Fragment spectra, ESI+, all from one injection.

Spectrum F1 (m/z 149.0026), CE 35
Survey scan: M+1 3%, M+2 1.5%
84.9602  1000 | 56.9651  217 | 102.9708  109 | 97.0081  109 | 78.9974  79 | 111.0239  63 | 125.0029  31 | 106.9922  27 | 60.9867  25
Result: Reads as calcium adduct ion (CaC5H5N2O+). Confidence 0.70. It comes off at 12.9 min.

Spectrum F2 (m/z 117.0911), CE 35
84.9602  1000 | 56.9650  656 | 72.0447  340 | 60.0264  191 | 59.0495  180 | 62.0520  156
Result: C6H13O2+; most likely C6H12O2 as [M+H]+. No structure assigned. Some main peaks are unassigned, so the spectrum may be mixed. The spectrum may be mixed. It comes off at 12.9 min.

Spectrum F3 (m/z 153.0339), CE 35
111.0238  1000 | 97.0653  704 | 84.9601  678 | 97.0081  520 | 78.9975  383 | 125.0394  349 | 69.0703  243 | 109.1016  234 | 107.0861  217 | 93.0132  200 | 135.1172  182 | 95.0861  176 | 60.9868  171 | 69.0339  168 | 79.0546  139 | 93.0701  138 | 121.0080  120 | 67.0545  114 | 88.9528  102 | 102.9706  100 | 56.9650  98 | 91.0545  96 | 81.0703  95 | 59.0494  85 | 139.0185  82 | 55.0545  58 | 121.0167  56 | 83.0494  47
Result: Precursor loses CO to 125.0394, C2H2O to 111.0238. By mass alone: 91.0545 C7H7+, 79.0546 C6H7+, 59.0494 C3H7O+. The spectrum may be mixed. It comes off at 12.9 min.

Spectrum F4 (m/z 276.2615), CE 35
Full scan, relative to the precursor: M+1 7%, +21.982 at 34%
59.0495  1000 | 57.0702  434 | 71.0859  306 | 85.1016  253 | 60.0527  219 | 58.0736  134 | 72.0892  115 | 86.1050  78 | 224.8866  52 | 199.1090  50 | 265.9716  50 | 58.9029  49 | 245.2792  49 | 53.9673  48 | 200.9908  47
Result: C16H35O3+; most likely C16H34O3 as [M+H]+. No structure assigned. The selected precursor is its M+1 isotope peak. Confidence 0.92. It comes off at 12.9 min.

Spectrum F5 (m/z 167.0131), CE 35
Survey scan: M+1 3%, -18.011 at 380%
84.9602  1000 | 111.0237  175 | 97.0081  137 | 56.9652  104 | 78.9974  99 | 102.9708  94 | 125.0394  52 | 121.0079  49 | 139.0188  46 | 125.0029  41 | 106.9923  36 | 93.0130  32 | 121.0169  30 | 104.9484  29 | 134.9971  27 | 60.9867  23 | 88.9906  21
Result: Reads as calcium adduct ion (CaC5H7N2O2+). Confidence 0.70. It comes off at 12.9 min.

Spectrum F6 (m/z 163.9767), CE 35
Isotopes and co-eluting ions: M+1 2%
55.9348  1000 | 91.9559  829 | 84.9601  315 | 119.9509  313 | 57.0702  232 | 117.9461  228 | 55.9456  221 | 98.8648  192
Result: Reads as inorganic or metal-containing ion. Confidence 0.80. It comes off at 12.9 min.

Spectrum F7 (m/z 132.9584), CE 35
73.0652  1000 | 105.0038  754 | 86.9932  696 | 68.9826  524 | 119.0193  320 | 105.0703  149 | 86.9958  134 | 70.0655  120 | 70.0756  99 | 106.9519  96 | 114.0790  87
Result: No confident match or formula. The spectrum may be mixed. It comes off at 12.9 min.

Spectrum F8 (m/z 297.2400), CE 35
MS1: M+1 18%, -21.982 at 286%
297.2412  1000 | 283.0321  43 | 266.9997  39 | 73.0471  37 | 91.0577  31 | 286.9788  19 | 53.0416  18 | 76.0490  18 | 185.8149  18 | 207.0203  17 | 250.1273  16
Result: Reads as siloxane background ion. A better scan would help confirm this. Confidence 0.93. It comes off at 12.9 min.

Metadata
Organism: Vibrio cholerae
Mass spectrometer: Thermo Fusion Orbitrap
Sample: strain: N16961 background; method: rp pos; material: bacterial cells; factor: mutanat; sample source: Bacterial origin
Project: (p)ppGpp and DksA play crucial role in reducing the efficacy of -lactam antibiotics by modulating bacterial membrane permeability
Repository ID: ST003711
